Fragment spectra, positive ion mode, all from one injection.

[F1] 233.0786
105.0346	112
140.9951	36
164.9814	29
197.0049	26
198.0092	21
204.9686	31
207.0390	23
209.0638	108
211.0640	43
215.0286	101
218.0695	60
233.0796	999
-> Tentative composition C11H14NaO4+. This scan alone may not settle the call. Retention time: 31 s.

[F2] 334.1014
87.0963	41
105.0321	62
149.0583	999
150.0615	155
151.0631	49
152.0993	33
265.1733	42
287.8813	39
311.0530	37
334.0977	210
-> Ranked ion formulas (unconfirmed): C16H17FN3O2S+ (59% of fragment height). Retention time: 55 s.

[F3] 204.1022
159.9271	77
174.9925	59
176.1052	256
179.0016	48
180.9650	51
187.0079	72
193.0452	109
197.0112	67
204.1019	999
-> Ion formula C12H14NO2+; adduct and structure open. This scan alone may not settle the call. Retention time: 56 s.

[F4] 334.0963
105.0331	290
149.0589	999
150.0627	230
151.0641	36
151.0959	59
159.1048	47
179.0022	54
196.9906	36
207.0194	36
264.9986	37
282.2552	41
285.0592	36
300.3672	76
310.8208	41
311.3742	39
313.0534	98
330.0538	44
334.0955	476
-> Unassigned. Retention time: 56 s.

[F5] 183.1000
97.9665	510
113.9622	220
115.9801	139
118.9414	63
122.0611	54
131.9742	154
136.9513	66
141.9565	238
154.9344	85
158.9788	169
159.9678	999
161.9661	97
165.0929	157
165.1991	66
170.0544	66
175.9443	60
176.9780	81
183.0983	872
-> Likely inorganic or metal-containing ion. (p = 0.80). Retention time: 57 s.

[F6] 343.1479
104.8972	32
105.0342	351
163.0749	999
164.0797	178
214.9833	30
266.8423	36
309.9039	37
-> Ranked ion formulas (unconfirmed): C13H24N2NaO7+ (59% of fragment height). Retention time: 66 s.

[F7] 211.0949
81.0246	41
84.9574	48
105.0326	420 C7H5O+ benzoyl
149.0587	999 C9H9O2+ (*CCOC(=O)c1ccccc1)
150.0641	155
173.0241	75
175.9801	58
179.0034	50
179.9545	41
181.9286	35
186.9601	33
186.9932	66
190.9633	54
195.0071	43
-> [M+H]+ of C11H14O4, probably 2-(2-Hydroxyethoxy)ethyl benzoate, O=C(OCCOCCO)c1ccccc1. Class: Benzene and substituted derivatives. This scan alone may not settle the call. (p = 0.76). Retention time: 75 s.
Structure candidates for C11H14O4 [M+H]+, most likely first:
0.76 2-(2-Hydroxyethoxy)ethyl benzoate, O=C(OCCOCCO)c1ccccc1
0.24 not listed

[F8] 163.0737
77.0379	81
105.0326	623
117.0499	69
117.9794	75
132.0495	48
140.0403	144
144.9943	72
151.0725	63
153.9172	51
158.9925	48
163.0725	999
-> Tentative composition C8H12NaO2+. This scan alone may not settle the call. Retention time: 78 s.

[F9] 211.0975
84.9595	69
97.9892	66
105.0332	359 C7H5O+ benzoyl
106.0311	50
126.0903	63
131.0006	42
149.0588	999 C9H9O2+ (*CCOC(=O)c1ccccc1)
150.0658	58
168.9282	84
171.0628	61
175.0983	58
179.0120	69
186.9591	127
190.9590	58
209.1116	71
-> [M+H]+ of C11H14O4, probably 2-(2-Hydroxyethoxy)ethyl benzoate, O=C(OCCOCCO)c1ccccc1. Class: Benzene and substituted derivatives. This scan alone may not settle the call. (p = 0.76). Retention time: 95 s.
Structure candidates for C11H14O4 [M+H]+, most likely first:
0.76 2-(2-Hydroxyethoxy)ethyl benzoate, O=C(OCCOCCO)c1ccccc1
0.24 not listed

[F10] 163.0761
105.0328	517 C7H5O+
137.0354	43
139.9805	75
140.0152	91
153.1989	91
163.0743	999 C10H11O2+ precursor
-> Tentative composition C10H11O2+. (p = 0.51). Retention time: 99 s.
Structure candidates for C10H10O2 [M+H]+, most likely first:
0.26 Allyl benzoate, C=CCOC(=O)c1ccccc1
0.74 not listed

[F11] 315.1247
105.0335	107 C7H5O+
149.0596	999 C9H9O2+
150.0635	110
-> Tentatively Diethylene glycol dibenzoate, O=C(OCCOCCOC(=O)c1ccccc1)c1ccccc1 (C18H18O5, [M+H]+). (p = 0.62). Retention time: 101 s.
Structure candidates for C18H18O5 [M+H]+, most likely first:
0.62 Diethylene glycol dibenzoate, O=C(OCCOCCOC(=O)c1ccccc1)c1ccccc1
0.38 not listed

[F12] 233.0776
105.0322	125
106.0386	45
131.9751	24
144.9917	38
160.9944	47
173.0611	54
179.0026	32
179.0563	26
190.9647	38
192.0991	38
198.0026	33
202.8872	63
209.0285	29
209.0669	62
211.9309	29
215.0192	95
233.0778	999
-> Ion formula C11H14NaO4+; adduct and structure open. Another ion of the same compound would help confirm this. Retention time: 117 s.

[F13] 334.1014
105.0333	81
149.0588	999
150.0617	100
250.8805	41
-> Ranked ion formulas (unconfirmed): C16H17FN3O2S+ (51% of fragment height). Retention time: 118 s.

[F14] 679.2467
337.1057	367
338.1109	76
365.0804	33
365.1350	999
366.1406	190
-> Tentative composition C35H35N8O5S+. This scan alone may not settle the call. (p = 0.68). Retention time: 122 s.
Structure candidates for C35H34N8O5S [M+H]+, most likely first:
0.19 [C-]#[N+]C(=Cc1cc2c(s1)-c1ccc(N(C)CCOC(=O)NCc3ccc(COc4nc(N)nc5nc[nH]c45)cc3)cc1C2(C)C)C(=O)OC
0.10 COC(=O)C(C#N)=Cc1cc2c(s1)-c1ccc(N(C)CCOC(=O)NCc3ccc(COc4nc(N)nc5nc[nH]c45)cc3)cc1C2(C)C
0.71 not listed

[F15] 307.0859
120.0447	83 C7H6NO+
123.0782	200 C6H9N3+•
124.0863	147 C6H10N3+
136.0368	103
148.0513	97
170.0788	34 C6H10N4O2+•
184.0027	128
186.0321	40 C6H8N3O2S+
203.1035	39
204.0423	193
205.0442	47
241.1093	118 C13H13N4O+
246.9192	27
256.9119	32
271.9136	27
289.0713	27
305.1445	44
307.0863	999 C13H15N4O3S+ precursor
-> Tentatively Cc1cc(C)nc(NS(=O)(=O)c2ccc(NC=O)cc2)n1 (C13H14N4O3S, [M+H]+). Class: Benzene and substituted derivatives. (p = 0.70). Retention time: 131 s.
Structure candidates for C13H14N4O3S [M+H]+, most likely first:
0.70 Cc1cc(C)nc(NS(=O)(=O)c2ccc(NC=O)cc2)n1
0.30 not listed

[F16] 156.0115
92.0487	989 C6H6N+ (*c1ccc(N)cc1)
99.9465	50
100.0860	58
108.0438	551 C6H6NO+
109.0465	50
109.0988	70
110.0607	98
120.0568	80
131.9438	50
131.9700	40
156.0104	999 C6H6NO2S+ precursor
-> [M+H-H2O]+ of C6H7NO3S, probably Sulfanilic acid, Nc1ccc(S(=O)(=O)O)cc1. (p = 0.85). Retention time: 135 s.
Structure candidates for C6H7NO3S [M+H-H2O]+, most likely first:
0.85 Sulfanilic acid, Nc1ccc(S(=O)(=O)O)cc1
0.15 not listed

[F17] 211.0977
95.0466	61
105.0334	313 C7H5O+ benzoyl
131.9309	48
149.0380	138
149.0602	999 C9H9O2+ (*CCOC(=O)c1ccccc1)
150.0638	122
170.9398	85
207.0461	72
-> [M+H]+ of C11H14O4, probably 2-(2-Hydroxyethoxy)ethyl benzoate, O=C(OCCOCCO)c1ccccc1. Class: Benzene and substituted derivatives. This scan alone may not settle the call. (p = 0.76). Retention time: 143 s.
Structure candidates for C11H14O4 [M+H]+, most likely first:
0.76 2-(2-Hydroxyethoxy)ethyl benzoate, O=C(OCCOCCO)c1ccccc1
0.24 not listed

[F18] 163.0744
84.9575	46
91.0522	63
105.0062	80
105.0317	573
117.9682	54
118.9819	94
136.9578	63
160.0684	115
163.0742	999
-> Tentative composition C10H11O2+. This scan alone may not settle the call. Retention time: 146 s.

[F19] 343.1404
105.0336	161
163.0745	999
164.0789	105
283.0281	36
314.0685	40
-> Ranked ion formulas (unconfirmed): C17H19N4O4+ (51% of fragment height). Retention time: 150 s.

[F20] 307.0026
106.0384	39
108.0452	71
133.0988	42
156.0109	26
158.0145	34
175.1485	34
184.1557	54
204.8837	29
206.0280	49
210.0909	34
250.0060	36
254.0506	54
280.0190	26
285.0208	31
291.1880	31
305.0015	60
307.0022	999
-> Ion formula C10H9ClN4NaO2S+; adduct and structure open. Another ion of the same compound would help confirm this. Retention time: 154 s.

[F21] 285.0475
92.0487	137 C6H6N+ (*c1ccc(N)cc1)
108.0438	283 C6H6NO+
130.0161	43
156.0113	999 C6H6NO2S+ (*S(=O)(=O)c1ccc(N)cc1)
157.0132	59
-> [M+H]+ of C10H12N4O2S2, probably Sulfaethidole, CCc1nnc(NS(=O)(=O)c2ccc(N)cc2)s1. Class: Benzene and substituted derivatives. (p = 0.89). Retention time: 156 s.
Structure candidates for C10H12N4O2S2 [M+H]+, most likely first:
0.89 Sulfaethidole, CCc1nnc(NS(=O)(=O)c2ccc(N)cc2)s1
0.11 not listed

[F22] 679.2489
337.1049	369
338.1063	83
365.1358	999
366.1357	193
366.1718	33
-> Tentative composition C35H35N8O5S+. This scan alone may not settle the call. (p = 0.52). Retention time: 169 s.
Structure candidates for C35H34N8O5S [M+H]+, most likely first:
0.09 [C-]#[N+]C(=Cc1cc2c(s1)-c1ccc(N(C)CCOC(=O)NCc3ccc(COc4nc(N)nc5nc[nH]c45)cc3)cc1C2(C)C)C(=O)OC
0.05 COC(=O)C(C#N)=Cc1cc2c(s1)-c1ccc(N(C)CCOC(=O)NCc3ccc(COc4nc(N)nc5nc[nH]c45)cc3)cc1C2(C)C
0.86 not listed

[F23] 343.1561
89.0586	32
99.0427	38
105.0320	453
106.0302	35
149.0574	54
163.0473	48
163.0751	999 C10H11O2+
164.0776	200
198.0970	72
243.0954	37
268.9797	43
278.2230	36
282.0839	37
-> Tentatively Di(propylene glycol) dibenzoate, CC(COCC(C)OC(=O)c1ccccc1)OC(=O)c1ccccc1 or a related isomer (C20H22O5, [M+H]+). This scan alone may not settle the call. (p = 0.64). Retention time: 169 s.
Structure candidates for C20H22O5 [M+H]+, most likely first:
0.42 Di(propylene glycol) dibenzoate, CC(COCC(C)OC(=O)c1ccccc1)OC(=O)c1ccccc1
0.07 2-(2-benzoyloxypropoxy)propyl benzoate, CC(COC(=O)c1ccccc1)OCC(C)OC(=O)c1ccccc1
0.06 3-(3-benzoyloxypropoxy)propyl benzoate, O=C(OCCCOCCCOC(=O)c1ccccc1)c1ccccc1
0.45 not listed

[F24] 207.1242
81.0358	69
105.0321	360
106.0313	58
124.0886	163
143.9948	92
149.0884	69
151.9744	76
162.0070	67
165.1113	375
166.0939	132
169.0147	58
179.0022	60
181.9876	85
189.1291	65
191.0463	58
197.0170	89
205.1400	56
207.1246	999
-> Tentative composition C10H15N4O+. This scan alone may not settle the call. Retention time: 181 s.

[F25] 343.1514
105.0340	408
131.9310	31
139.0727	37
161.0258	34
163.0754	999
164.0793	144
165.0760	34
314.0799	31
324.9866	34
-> No confident match or formula. Retention time: 185 s.

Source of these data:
Mass spectrometer: maXis
Sample metadata: run type: pooled QC
Project: Danone fermentation study
Accession: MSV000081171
